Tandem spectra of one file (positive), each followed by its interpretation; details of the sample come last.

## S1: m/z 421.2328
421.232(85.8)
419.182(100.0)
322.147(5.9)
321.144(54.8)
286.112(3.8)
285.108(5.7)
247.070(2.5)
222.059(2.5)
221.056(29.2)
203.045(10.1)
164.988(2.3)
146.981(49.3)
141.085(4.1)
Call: C18H39NaO7P+; most likely C18H39O7P as [M+Na]+. No structure assigned. Eluted at 7.3 min.

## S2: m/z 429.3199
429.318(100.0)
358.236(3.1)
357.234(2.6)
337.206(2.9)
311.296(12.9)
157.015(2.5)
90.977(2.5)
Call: Ion formula probably C24H45O6+. A better scan would help confirm this. Eluted at 7.8 min.
Assigned peaks: m/z 429.318 C24H45O6+ (precursor) | m/z 311.296 C20H39O2+

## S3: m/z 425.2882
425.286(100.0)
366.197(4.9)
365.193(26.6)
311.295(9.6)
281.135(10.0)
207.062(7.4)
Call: Ion formula probably C22H42NaO6+. Eluted at 8.1 min.

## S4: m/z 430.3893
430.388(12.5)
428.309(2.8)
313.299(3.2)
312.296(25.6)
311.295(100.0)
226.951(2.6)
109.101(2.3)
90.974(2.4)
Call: Tentatively bis(2-hydroxyethyl)-methyl-(2-octadecanoyloxyethyl)azanium, CCCCCCCCCCCCCCCCCC(=O)OCC[N+](C)(CCO)CCO or a related isomer (C25H52NO4, [M]+). Eluted at 8.1 min.
Chance of each structure: bis(2-hydroxyethyl)-methyl-(2-octadecanoyloxyethyl)azanium, CCCCCCCCCCCCCCCCCC(=O)OCC[N+](C)(CCO)CCO as [M]+ (0.62) | 2-(2-prop-2-enoxyethoxy)ethyl octadecanoate, C=CCOCCOCCOC(=O)CCCCCCCCCCCCCCCCC as [M+NH4]+ (0.04) | 2-[2-[2-(methylamino)ethoxy]ethoxy]ethyl octadecanoate, CCCCCCCCCCCCCCCCCC(=O)OCCOCCOCCNC as [M+H]+ (0.03) | none of these (0.31)
Assigned peaks: m/z 430.388 C25H52NO4+ (precursor) | m/z 311.295 C20H39O2+

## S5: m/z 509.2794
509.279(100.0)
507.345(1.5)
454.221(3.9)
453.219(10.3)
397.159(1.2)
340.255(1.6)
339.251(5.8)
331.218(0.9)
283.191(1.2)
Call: Ion formula probably C29H43NaO4P+. Another ion of the same compound would help confirm this. Eluted at 8.2 min.

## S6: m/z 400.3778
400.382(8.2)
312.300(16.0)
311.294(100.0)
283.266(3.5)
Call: Ion formula probably C24H50NO3+. Eluted at 8.3 min.
Chance of each structure for C24H50NO3 [M]+: 2-hydroxyethyl-dimethyl-(2-octadecanoyloxyethyl)azanium, CCCCCCCCCCCCCCCCCC(=O)OCC[N+](C)(C)CCO (0.45) | none of these (0.55)
Assigned peaks: m/z 400.382 C24H50NO3+ (precursor) | m/z 311.294 C20H39O2+ (loss of C4H11NO)

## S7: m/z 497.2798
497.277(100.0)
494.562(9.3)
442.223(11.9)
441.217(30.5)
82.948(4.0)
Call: C24H41N4O5S+; most likely C24H40N4O5S as [M+H]+. No structure assigned. A better scan would help confirm this. Eluted at 8.4 min.
Chance of each structure for C24H40N4O5S [M+H]+: Cc1c(C)c(S(=O)(=O)NC(N)=NCCCC(N)C(=O)OC(C)(C)C)c(C)c2c1OC(C)(C)CC2 (0.37) | Cc1c(C)c(S(=O)(=O)NC(N)=NCCCCNC(=O)OC(C)(C)C)c(C)c2c1OC(C)(C)CC2 (0.04) | none of these (0.59)
Assigned peaks: m/z 497.277 C24H41N4O5S+ (precursor) | m/z 441.217 C20H33N4O5S+ (loss of C4H8)

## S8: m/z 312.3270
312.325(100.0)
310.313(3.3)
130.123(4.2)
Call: Ion formula probably C20H42NO+. A better scan would help confirm this. Eluted at 9.5 min.
Chance of each structure: 4-ethyl-4-tetradecylmorpholin-4-ium, CCCCCCCCCCCCCC[N+]1(CC)CCOCC1 as [M]+ (0.10) | Icosanamide, CCCCCCCCCCCCCCCCCCCC(N)=O as [M+H]+ (0.07) | N-tetradecylhexanamide, CCCCCCCCCCCCCCNC(=O)CCCCC as [M+H]+ (0.04) | 4-methyl-N-tetradecylpentanamide, CCCCCCCCCCCCCCNC(=O)CCC(C)C as [M+H]+ (0.03) | none of these (0.76)
Assigned peaks: m/z 312.325 C20H42NO+ (precursor) | m/z 130.123 C7H16NO+

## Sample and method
Source: Homo sapiens
Instrument: maXis
Preparation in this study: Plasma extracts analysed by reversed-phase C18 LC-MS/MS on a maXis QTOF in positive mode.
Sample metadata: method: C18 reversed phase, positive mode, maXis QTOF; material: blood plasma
Data set: ONR - Human-Plasma - QTOF
